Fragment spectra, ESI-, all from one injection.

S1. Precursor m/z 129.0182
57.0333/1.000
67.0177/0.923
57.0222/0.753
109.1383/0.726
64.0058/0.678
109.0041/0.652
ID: Best ion formula, uncertain: C5H5O4-. The spectrum may be mixed. RT = 432 s Collision energy 30.

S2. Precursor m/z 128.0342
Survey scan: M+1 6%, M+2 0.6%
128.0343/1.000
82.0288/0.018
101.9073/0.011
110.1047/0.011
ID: The ion is C5H6NO3-. A better scan would help confirm this. RT = 433 s Collision energy 30.

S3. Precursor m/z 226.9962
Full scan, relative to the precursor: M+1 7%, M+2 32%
99.0076/1.000 C4H3O3- (C2H5ClO4 lost)
112.9867/0.920 C4HO4- (C2H7ClO3 lost)
111.0077/0.504 C5H3O3- (CH5ClO4 lost)
129.0180/0.453 C5H5O4- (CH3ClO3 lost)
173.0087/0.347 C6H5O6- (H3ClO lost)
226.9962/0.201 precursor
57.0334/0.177 C3H5O- (C3H3ClO6 lost)
71.0125/0.161 C3H3O2- (C3H5ClO5 lost)
85.0283/0.112 C4H5O2- (C2H3ClO5 lost)
83.0127/0.076 C4H3O2- (C2H5ClO5 lost)
ID: Likely formula C6H9ClO7 ([M-H]-, ion C6H8ClO7-). Confidence 0.81. RT = 433 s Collision energy 30.
Ranked candidates: O=C1OC(C(O)CO)C2(O)OC12O as [M+Cl]-: 0.08; 5-[(1S)-1,2-dihydroxyethyl]-4-hydroperoxyoxolane-2,3-dione, O=C1OC(C(O)CO)C(OO)C1=O as [M+Cl]-: 0.07; 5-[(1S)-1,2-dihydroxyethyl]-3,3-dihydroxyoxolane-2,4-dione, O=C1OC(C(O)CO)C(=O)C1(O)O as [M+Cl]-: 0.06; O=C(O)C(O)C(O)C(Cl)C(O)C(=O)O as [M-H]- (in silico): 0.04; other: 0.75

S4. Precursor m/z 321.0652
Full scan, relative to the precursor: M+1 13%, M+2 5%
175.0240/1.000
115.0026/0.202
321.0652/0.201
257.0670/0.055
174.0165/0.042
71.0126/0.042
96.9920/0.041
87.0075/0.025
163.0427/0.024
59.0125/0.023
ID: Ranked ion formulas (unconfirmed): C12H17O8S- (score 0.88, explains 100%). If right, neutral C12H18O8S, [M-H]-. If C12H17O8S-: peaks explained: 175.0240 C6H7O6-, 115.0026 C4H3O4-, 96.9920 C4HO3-, 71.0126 C3H3O2-. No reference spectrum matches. RT = 433 s Collision energy 30.

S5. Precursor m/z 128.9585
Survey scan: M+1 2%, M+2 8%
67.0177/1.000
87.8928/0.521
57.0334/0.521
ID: Best ion formula, uncertain: C3HN2S2-. Much of the strong signal is not assigned to this ion. RT = 434 s Collision energy 30.

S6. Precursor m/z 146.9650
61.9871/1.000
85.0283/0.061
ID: Reads as inorganic or metal-containing ion. A better scan would help confirm this. Confidence 0.74. RT = 434 s Collision energy 30.

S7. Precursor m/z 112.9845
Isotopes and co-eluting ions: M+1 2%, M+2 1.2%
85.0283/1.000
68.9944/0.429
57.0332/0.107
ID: The ion is C2F3O2-. Much of the strong signal is not assigned to this ion. RT = 435 s Collision energy 30.

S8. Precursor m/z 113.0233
85.0283/1.000 C4H5O2- (CO lost)
68.9944/0.610
113.0235/0.243 precursor
57.0331/0.172 C3H5O- (C2O2 lost)
52.9817/0.104
ID: Likely formula C5H6O3 ([M-H]-, ion C5H5O3-). Confidence 0.88. The spectrum may be mixed. RT = 436 s Collision energy 30.
Ranked candidates for C5H6O3 [M-H]-: CC1=C(O)C(=O)CO1: 0.39; 2-methyloxolane-3,4-dione, CC1OCC(=O)C1=O: 0.06; 3-hydroxy-2H-pyran-5-one, O=C1C=C(O)COC1: 0.04; other: 0.51

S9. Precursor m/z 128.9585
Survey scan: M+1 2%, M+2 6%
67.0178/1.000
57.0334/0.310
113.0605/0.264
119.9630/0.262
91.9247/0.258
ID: Best ion formula, uncertain: C3HN2S2-. Much of the strong signal is not assigned to this ion. RT = 437 s Collision energy 30.

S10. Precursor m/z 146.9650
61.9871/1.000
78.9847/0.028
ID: Reads as inorganic or metal-containing ion. A better scan would help confirm this. Confidence 0.71. RT = 438 s Collision energy 30.

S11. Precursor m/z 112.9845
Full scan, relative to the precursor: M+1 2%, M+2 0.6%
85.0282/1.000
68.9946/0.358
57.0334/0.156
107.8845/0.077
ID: The ion is C2F3O2-. Much of the strong signal is not assigned to this ion. RT = 439 s Collision energy 30.

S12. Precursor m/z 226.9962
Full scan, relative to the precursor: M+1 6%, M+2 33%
112.9869/1.000 C4HO4- (C2H7ClO3 lost)
99.0076/0.897 C4H3O3- (C2H5ClO4 lost)
111.0075/0.588 C5H3O3- (CH5ClO4 lost)
173.0082/0.319 C6H5O6- (H3ClO lost)
129.0181/0.300 C5H5O4- (CH3ClO3 lost)
57.0333/0.175 C3H5O- (C3H3ClO6 lost)
71.0126/0.168 C3H3O2- (C3H5ClO5 lost)
142.9978/0.167 C5H3O5- (CH5ClO2 lost)
226.9962/0.089 precursor
85.0282/0.083 C4H5O2- (C2H3ClO5 lost)
ID: Likely formula C6H9ClO7 ([M-H]-, ion C6H8ClO7-). Confidence 0.81. RT = 439 s Collision energy 30.
Ranked candidates: O=C1OC(C(O)CO)C2(O)OC12O as [M+Cl]-: 0.08; 5-[(1S)-1,2-dihydroxyethyl]-4-hydroperoxyoxolane-2,3-dione, O=C1OC(C(O)CO)C(OO)C1=O as [M+Cl]-: 0.07; 5-[(1S)-1,2-dihydroxyethyl]-3,3-dihydroxyoxolane-2,4-dione, O=C1OC(C(O)CO)C(=O)C1(O)O as [M+Cl]-: 0.06; O=C(O)C(O)C(O)C(Cl)C(O)C(=O)O as [M-H]- (in silico): 0.04; other: 0.75

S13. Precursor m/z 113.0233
85.0282/1.000 C4H5O2- (CO lost)
68.9944/0.456
57.0332/0.301 C3H5O- (C2O2 lost)
84.0202/0.123
113.0231/0.115 precursor
80.0723/0.066
79.8758/0.065
ID: Likely formula C5H6O3 ([M-H]-, ion C5H5O3-). Confidence 0.88. The spectrum may be mixed. RT = 440 s Collision energy 30.
Ranked candidates for C5H6O3 [M-H]-: CC1=C(O)C(=O)CO1: 0.39; 2-methyloxolane-3,4-dione, CC1OCC(=O)C1=O: 0.06; 3-hydroxy-2H-pyran-5-one, O=C1C=C(O)COC1: 0.04; other: 0.51

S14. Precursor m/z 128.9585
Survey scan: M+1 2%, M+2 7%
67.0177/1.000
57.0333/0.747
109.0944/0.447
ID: Best ion formula, uncertain: C3HN2S2-. RT = 441 s Collision energy 30.

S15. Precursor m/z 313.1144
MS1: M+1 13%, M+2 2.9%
133.0496/1.000 C5H9O4- (C6H12O6 lost)
ID: Best ion formula, uncertain: C11H21O10-. Confidence 0.81. RT = 441 s Collision energy 30.

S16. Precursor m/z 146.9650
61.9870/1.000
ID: Reads as inorganic or metal-containing ion. A better scan would help confirm this. Confidence 0.72. RT = 441 s Collision energy 30.

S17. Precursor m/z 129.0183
67.0177/1.000 C4H3O- (CH2O3 lost)
57.0334/0.778 C3H5O- (C2O3 lost)
79.0340/0.557
ID: The ion is C5H5O4-. A better scan would help confirm this. Confidence 0.94. The spectrum may be mixed. RT = 442 s Collision energy 30.

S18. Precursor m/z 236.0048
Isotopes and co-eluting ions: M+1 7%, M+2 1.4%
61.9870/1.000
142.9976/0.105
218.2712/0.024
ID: Ranked ion formulas (unconfirmed): C6H6NO9- (score 0.65, explains 79%); C7H10NO4S2- (score 0.35, explains 79%). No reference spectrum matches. RT = 442 s Collision energy 30.

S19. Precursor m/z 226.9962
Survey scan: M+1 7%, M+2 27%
99.0077/1.000 C4H3O3- (C2H5ClO4 lost)
112.9870/0.867 C4HO4- (C2H7ClO3 lost)
111.0076/0.505 C5H3O3- (CH5ClO4 lost)
129.0179/0.267 C5H5O4- (CH3ClO3 lost)
173.0087/0.253 C6H5O6- (H3ClO lost)
71.0127/0.191 C3H3O2- (C3H5ClO5 lost)
85.0283/0.149 C4H5O2- (C2H3ClO5 lost)
142.9978/0.148 C5H3O5- (CH5ClO2 lost)
57.0334/0.146 C3H5O- (C3H3ClO6 lost)
83.0128/0.145 C4H3O2- (C2H5ClO5 lost)
ID: Likely formula C6H9ClO7 ([M-H]-, ion C6H8ClO7-). Confidence 0.81. RT = 443 s Collision energy 30.
Ranked candidates: O=C1OC(C(O)CO)C2(O)OC12O as [M+Cl]-: 0.08; 5-[(1S)-1,2-dihydroxyethyl]-4-hydroperoxyoxolane-2,3-dione, O=C1OC(C(O)CO)C(OO)C1=O as [M+Cl]-: 0.07; 5-[(1S)-1,2-dihydroxyethyl]-3,3-dihydroxyoxolane-2,4-dione, O=C1OC(C(O)CO)C(=O)C1(O)O as [M+Cl]-: 0.06; O=C(O)C(O)C(O)C(Cl)C(O)C(=O)O as [M-H]- (in silico): 0.04; other: 0.75

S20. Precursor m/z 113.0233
85.0283/1.000 C4H5O2- (CO lost)
57.0334/0.231 C3H5O- (C2O2 lost)
68.9946/0.216
113.0237/0.177 precursor
84.0205/0.098
55.0179/0.039
ID: Likely formula C5H6O3 ([M-H]-, ion C5H5O3-). Confidence 0.89. The spectrum may be mixed. RT = 443 s Collision energy 30.
Ranked candidates for C5H6O3 [M-H]-: CC1=C(O)C(=O)CO1: 0.39; 2-methyloxolane-3,4-dione, CC1OCC(=O)C1=O: 0.06; 3-hydroxy-2H-pyran-5-one, O=C1C=C(O)COC1: 0.04; other: 0.51

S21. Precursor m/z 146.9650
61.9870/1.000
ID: Reads as inorganic or metal-containing ion. A better scan would help confirm this. Confidence 0.75. RT = 445 s Collision energy 30.

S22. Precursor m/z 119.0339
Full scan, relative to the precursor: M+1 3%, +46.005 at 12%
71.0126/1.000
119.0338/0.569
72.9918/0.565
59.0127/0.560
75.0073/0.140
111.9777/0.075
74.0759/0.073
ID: Possibly a dimer of the ion at 59.0127. Neutral losses: C2H6O to 72.9918, C2H4O2 to 59.0127. Fragments with one fitting formula: 75.0073 C2H3O3-, 72.9918 C2HO3-, 71.0126 C3H3O2-, 59.0127 C2H3O2-. No confident formula. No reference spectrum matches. RT = 445 s Collision energy 30.

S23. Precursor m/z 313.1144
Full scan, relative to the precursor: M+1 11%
133.0496/1.000 C5H9O4- (C6H12O6 lost)
229.0121/0.076
245.0070/0.046
ID: Best ion formula, uncertain: C11H21O10-. A better scan would help confirm this. Confidence 0.80. RT = 446 s Collision energy 30.

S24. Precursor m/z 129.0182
67.0178/1.000 C4H3O- (CH2O3 lost)
57.0335/0.320 C3H5O- (C2O3 lost)
129.0185/0.276 precursor
ID: The ion is C5H5O4-. A better scan would help confirm this. Confidence 0.95. The spectrum may be mixed. RT = 446 s Collision energy 30.

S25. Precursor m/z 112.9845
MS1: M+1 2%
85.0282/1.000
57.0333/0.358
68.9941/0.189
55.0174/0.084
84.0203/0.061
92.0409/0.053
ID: The ion is C2F3O2-. Much of the strong signal is not assigned to this ion. RT = 447 s Collision energy 30.

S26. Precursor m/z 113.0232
85.0283/1.000 C4H5O2- (CO lost)
57.0333/0.263 C3H5O- (C2O2 lost)
113.0230/0.206 precursor
68.9944/0.200
84.0203/0.063
84.9896/0.058
83.0121/0.057 C4H3O2- (CH2O lost)
55.0176/0.045 C3H3O- (C2H2O2 lost)
50.0170/0.040
ID: Likely formula C5H6O3 ([M-H]-, ion C5H5O3-). Confidence 0.89. The spectrum may be mixed. RT = 447 s Collision energy 30.
Ranked candidates for C5H6O3 [M-H]-: CC1=C(O)C(=O)CO1: 0.39; 2-methyloxolane-3,4-dione, CC1OCC(=O)C1=O: 0.06; 3-hydroxy-2H-pyran-5-one, O=C1C=C(O)COC1: 0.04; other: 0.51

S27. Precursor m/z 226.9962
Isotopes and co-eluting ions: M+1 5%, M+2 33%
99.0076/1.000 C4H3O3- (C2H5ClO4 lost)
112.9870/0.962 C4HO4- (C2H7ClO3 lost)
111.0075/0.628 C5H3O3- (CH5ClO4 lost)
173.0085/0.352 C6H5O6- (H3ClO lost)
129.0183/0.350 C5H5O4- (CH3ClO3 lost)
71.0125/0.195 C3H3O2- (C3H5ClO5 lost)
85.0281/0.183 C4H5O2- (C2H3ClO5 lost)
142.9975/0.171 C5H3O5- (CH5ClO2 lost)
57.0331/0.146 C3H5O- (C3H3ClO6 lost)
226.9960/0.139 precursor
ID: Likely formula C6H9ClO7 ([M-H]-, ion C6H8ClO7-). Confidence 0.81. RT = 449 s Collision energy 30.
Ranked candidates: O=C1OC(C(O)CO)C2(O)OC12O as [M+Cl]-: 0.08; 5-[(1S)-1,2-dihydroxyethyl]-4-hydroperoxyoxolane-2,3-dione, O=C1OC(C(O)CO)C(OO)C1=O as [M+Cl]-: 0.07; 5-[(1S)-1,2-dihydroxyethyl]-3,3-dihydroxyoxolane-2,4-dione, O=C1OC(C(O)CO)C(=O)C1(O)O as [M+Cl]-: 0.06; O=C(O)C(O)C(O)C(Cl)C(O)C(=O)O as [M-H]- (in silico): 0.04; other: 0.75

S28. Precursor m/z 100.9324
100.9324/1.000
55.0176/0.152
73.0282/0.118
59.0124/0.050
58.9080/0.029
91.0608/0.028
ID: No confident formula. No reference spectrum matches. RT = 450 s Collision energy 30.

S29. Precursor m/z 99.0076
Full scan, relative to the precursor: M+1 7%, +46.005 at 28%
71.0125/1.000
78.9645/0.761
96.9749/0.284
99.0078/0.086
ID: The ion is C4H3O3-. RT = 450 s Collision energy 30.

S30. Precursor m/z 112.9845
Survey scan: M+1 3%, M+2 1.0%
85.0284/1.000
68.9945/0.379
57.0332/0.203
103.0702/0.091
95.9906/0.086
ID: The ion is C2F3O2-. Much of the strong signal is not assigned to this ion. RT = 450 s Collision energy 30.

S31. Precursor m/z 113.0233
85.0283/1.000 C4H5O2- (CO lost)
68.9945/0.525
57.0333/0.420 C3H5O- (C2O2 lost)
113.0235/0.185 precursor
84.0207/0.132
69.8844/0.118
ID: Likely formula C5H6O3 ([M-H]-, ion C5H5O3-). Confidence 0.88. The spectrum may be mixed. RT = 451 s Collision energy 30.
Ranked candidates for C5H6O3 [M-H]-: CC1=C(O)C(=O)CO1: 0.39; 2-methyloxolane-3,4-dione, CC1OCC(=O)C1=O: 0.06; 3-hydroxy-2H-pyran-5-one, O=C1C=C(O)COC1: 0.04; other: 0.51

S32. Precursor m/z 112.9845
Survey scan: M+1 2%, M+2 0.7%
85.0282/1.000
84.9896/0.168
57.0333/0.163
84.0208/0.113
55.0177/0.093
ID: The ion is C2F3O2-. Much of the strong signal is not assigned to this ion. RT = 454 s Collision energy 30.

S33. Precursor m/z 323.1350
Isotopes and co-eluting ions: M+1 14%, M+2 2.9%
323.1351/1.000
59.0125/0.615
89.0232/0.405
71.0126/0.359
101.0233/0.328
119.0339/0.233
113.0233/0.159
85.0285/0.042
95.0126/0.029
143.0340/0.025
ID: Ranked ion formulas (unconfirmed): C13H23O9- (score 0.87, explains 97%). If C13H23O9-: peaks explained: 143.0340 C6H7O4-, 119.0339 C4H7O4-, 113.0233 C5H5O3-, 101.0233 C4H5O3-, 95.0126 C5H3O2-, 89.0232 C3H5O3-, 85.0285 C4H5O2-, 71.0126 C3H3O2-, 59.0125 C2H3O2-. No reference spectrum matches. RT = 455 s Collision energy 30.

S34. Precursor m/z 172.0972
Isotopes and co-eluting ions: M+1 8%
130.0863/1.000 C6H12NO2- (C2H2O lost)
172.0973/0.319 precursor
128.1071/0.081 C7H14NO- (CO2 lost)
ID: Tentatively N-acetyl-l-leucine, CC(=O)NC(CC(C)C)C(=O)O or a related isomer (C8H15NO3, [M-H]-). Likely class: Carboxylic acids and derivatives. Confidence 0.52. RT = 456 s Collision energy 30.
Ranked candidates for C8H15NO3 [M-H]-: N-acetyl-l-leucine, CC(=O)NC(CC(C)C)C(=O)O: 0.52; N-Acetyl-allo-isoleucine, CCC(C)C(NC(C)=O)C(=O)O: 0.19; other: 0.29

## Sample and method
Organism: Arabidopsis thaliana
Mass spectrometer: Thermo Q Exactive HF hybrid Orbitrap
Method: HILIC amide, negative mode
Material: plant tissue
Project: Arabidopsis Nit1 knockout metabolomics
